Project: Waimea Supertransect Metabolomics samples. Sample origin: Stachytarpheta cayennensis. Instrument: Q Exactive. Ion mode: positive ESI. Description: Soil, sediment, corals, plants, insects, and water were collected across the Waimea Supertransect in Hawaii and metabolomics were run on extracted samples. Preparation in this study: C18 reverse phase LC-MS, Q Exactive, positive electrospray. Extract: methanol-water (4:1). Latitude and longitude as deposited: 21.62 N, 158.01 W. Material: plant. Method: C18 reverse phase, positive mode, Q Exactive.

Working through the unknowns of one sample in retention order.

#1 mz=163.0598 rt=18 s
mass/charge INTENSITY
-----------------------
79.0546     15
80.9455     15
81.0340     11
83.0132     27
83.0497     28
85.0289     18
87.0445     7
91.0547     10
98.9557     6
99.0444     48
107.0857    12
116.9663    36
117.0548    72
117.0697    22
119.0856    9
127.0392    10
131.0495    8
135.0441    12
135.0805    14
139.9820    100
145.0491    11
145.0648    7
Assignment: The ion is C6H11O5+.

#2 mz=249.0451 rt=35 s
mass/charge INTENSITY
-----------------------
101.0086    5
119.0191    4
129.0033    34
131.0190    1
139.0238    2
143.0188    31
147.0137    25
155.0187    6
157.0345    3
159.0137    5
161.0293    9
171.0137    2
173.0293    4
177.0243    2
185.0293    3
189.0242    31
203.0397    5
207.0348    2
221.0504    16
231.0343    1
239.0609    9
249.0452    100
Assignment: Neutral losses: CO to 221.0504, CH2O2 to 203.0397, C2H4O2 to 189.0242.

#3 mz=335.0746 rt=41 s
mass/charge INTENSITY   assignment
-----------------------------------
81.0340     14          C5H5O+
98.9846     100         H4O4P+
99.0447     3
109.0287    18          C6H5O2+
127.0396    3
130.0871    4
163.0597    7           C6H11O5+
173.0220    25          C3H10O6P+
173.0431    75
185.0425    9
203.0530    7
206.0825    4
261.0367    28          C6H14O9P+
275.0739    9
289.0892    31
317.0846    19
Assignment: Ion formula probably C9H20O11P+. This scan alone may not settle the call.
Possible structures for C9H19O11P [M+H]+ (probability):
Glycerylphosphoinositol, O=P(O)(OCC(O)CO)OC1C(O)C(O)C(O)C(O)C1O (18%)
not listed (82%)
